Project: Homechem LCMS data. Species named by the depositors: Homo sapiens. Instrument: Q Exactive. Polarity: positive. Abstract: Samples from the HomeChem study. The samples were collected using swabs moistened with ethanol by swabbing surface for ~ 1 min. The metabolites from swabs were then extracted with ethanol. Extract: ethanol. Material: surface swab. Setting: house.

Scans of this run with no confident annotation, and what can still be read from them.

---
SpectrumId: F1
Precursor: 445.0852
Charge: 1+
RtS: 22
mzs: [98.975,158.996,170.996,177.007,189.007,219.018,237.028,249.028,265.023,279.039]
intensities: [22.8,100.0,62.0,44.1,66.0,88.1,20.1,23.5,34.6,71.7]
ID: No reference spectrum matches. Candidate ion formulas, none certain: C11H27O14P2+ 0.10. Precursor loses C6H12O6 to 265.023.

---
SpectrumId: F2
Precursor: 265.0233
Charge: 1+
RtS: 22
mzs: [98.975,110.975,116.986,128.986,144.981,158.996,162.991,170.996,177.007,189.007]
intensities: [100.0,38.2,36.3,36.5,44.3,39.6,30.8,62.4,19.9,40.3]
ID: Likely calcium adduct ion: CaC7H13O8+. (p = 0.97)

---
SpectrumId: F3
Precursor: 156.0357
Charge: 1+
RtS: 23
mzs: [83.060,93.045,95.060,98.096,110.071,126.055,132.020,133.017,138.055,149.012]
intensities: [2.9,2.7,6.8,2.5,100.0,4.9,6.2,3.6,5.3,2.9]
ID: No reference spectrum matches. No formula scored well. Small ions: 95.060 C5H7N2+.

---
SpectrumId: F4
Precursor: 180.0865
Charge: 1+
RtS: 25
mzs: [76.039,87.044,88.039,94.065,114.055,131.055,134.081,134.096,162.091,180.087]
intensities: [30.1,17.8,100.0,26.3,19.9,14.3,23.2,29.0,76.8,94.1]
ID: Likely formula C6H13NO5 ([M+H]+, ion C6H14NO5+).

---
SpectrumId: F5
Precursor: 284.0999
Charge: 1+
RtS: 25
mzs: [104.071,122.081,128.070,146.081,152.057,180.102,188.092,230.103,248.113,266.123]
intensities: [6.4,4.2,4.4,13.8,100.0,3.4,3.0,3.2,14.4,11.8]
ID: [M+H]+ of C10H13N5O5; a weak lead is Guanosine, Nc1nc2c(ncn2C2OC(CO)C(O)C2O)c(=O)[nH]1 or something close to it. (p = 0.56).
Chance of each structure for C10H13N5O5 [M+H]+: 36% Guanosine, Nc1nc2c(ncn2C2OC(CO)C(O)C2O)c(=O)[nH]1; 64% something else
Annotated peaks: 104.071 C4H10NO2+; 128.070 C6H10NO2+; 146.081 C6H12NO3+; 152.057 C5H6N5O+

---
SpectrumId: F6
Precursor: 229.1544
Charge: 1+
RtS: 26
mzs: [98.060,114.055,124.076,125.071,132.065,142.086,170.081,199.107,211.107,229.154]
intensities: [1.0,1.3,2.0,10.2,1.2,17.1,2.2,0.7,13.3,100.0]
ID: Ion formula probably C11H21N2O3+. (p = 0.55).
Annotated peaks: 98.060 C5H8NO+; 114.055 C5H8NO2+; 124.076 C7H10NO+; 125.071 C6H9N2O+; 132.065 C5H10NO3+ (C6H11N lost); 142.086 C7H12NO2+ (C4H9NO lost); 170.081 C8H12NO3+ (C3H9N lost); 199.107 C9H15N2O3+ (C2H6 lost); 229.154 C11H21N2O3+ (precursor)

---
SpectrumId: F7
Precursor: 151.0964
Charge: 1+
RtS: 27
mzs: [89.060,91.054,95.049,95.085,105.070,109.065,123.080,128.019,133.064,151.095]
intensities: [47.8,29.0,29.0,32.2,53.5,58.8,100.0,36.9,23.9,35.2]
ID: Ion formula probably C6H15O4+.

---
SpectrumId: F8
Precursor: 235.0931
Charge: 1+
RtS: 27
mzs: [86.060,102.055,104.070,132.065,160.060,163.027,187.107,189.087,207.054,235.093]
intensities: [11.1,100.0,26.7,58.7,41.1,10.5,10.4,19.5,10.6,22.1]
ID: [M+H]+ of C8H14N2O6; best candidate, uncertain: Ethylenediaminetriacetic acid, O=C(O)CNCCN(CC(=O)O)CC(=O)O. (p = 0.66).
Chance of each structure for C8H14N2O6 [M+H]+: 66% Ethylenediaminetriacetic acid, O=C(O)CNCCN(CC(=O)O)CC(=O)O; 34% something else
Annotated peaks: 86.060 C4H8NO+; 102.055 C4H8NO2+; 104.070 C4H10NO2+; 132.065 C5H10NO3+; 160.060 C6H10NO4+ (C2H5NO2 lost); 189.087 C7H13N2O4+ (CH2O2 lost); 235.093 C8H15N2O6+ (precursor)

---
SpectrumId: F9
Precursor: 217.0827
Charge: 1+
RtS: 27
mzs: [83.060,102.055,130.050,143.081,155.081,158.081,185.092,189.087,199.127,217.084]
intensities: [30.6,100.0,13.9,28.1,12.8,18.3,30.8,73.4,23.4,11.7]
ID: Ion formula probably C8H13N2O5+. This spectrum alone may not be enough to confirm it. (p = 0.56).
Chance of each structure: 12% 2-[4-(carboxymethyl)-3-oxopiperazin-1-yl]acetic acid, O=C(O)CN1CCN(CC(=O)O)C(=O)C1 as [M+H]+; 6% Ethylenediaminetriacetic acid, O=C(O)CNCCN(CC(=O)O)CC(=O)O as [M+H-H2O]+; 82% something else
Annotated peaks: 83.060 C4H7N2+; 102.055 C4H8NO2+; 130.050 C5H8NO3+ (C3H5NO2 lost); 143.081 C6H11N2O2+ (C2H2O3 lost); 155.081 C7H11N2O2+ (CH2O3 lost); 158.081 C7H12NO3+ (CHNO2 lost); 189.087 C7H13N2O4+ (CO lost)

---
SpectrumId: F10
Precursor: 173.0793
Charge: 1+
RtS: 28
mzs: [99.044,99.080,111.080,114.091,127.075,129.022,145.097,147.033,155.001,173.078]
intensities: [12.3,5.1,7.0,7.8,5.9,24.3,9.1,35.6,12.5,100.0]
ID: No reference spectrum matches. No formula scored well. Small ions: 127.075 C7H11O2+, 111.080 C7H11O+, 99.080 C6H11O+, 99.044 C5H7O2+.

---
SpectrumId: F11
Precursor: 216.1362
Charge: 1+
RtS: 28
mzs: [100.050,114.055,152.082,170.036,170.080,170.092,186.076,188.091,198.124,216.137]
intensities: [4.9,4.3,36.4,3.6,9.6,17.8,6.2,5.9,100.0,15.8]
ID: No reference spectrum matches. No formula scored well.

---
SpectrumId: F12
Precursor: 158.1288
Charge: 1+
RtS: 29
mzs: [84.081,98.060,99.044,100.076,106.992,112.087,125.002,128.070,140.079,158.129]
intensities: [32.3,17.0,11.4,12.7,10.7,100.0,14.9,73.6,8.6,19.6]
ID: Ion formula probably C7H16N3O+. (p = 0.81).
Annotated peaks: 84.081 C5H10N+ (C2H6N2O lost); 98.060 C5H8NO+ (C2H8N2 lost); 100.076 C5H10NO+ (C2H6N2 lost); 112.087 C5H10N3+ (C2H6O lost); 158.129 C7H16N3O+ (precursor)

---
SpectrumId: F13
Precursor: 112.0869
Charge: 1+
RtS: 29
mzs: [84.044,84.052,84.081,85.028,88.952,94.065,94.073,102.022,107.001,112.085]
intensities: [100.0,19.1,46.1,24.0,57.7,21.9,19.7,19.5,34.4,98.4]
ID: Likely formula C5H9N3 ([M+H]+, ion C5H10N3+).

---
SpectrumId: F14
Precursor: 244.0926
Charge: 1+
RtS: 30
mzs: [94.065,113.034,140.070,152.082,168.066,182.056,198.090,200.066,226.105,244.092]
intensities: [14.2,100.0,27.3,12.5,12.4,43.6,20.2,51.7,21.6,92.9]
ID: Ion formula probably C9H14N3O5+. A better scan would help confirm this. (p = 0.75).
Annotated peaks: 94.065 C6H8N+; 113.034 C4H5N2O2+; 140.070 C7H10NO2+; 152.082 C7H10N3O+ (C2H4O4 lost); 168.066 C8H10NO3+ (CH4N2O2 lost); 182.056 C7H8N3O3+ (C2H6O2 lost); 200.066 C7H10N3O4+ (C2H4O lost); 244.092 C9H14N3O5+ (precursor)

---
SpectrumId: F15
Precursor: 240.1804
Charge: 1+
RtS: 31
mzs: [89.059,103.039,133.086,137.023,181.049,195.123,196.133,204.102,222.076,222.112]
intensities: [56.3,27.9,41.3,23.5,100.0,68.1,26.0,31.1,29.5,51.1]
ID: The ion is C10H26NO5+. A better scan would help confirm this.
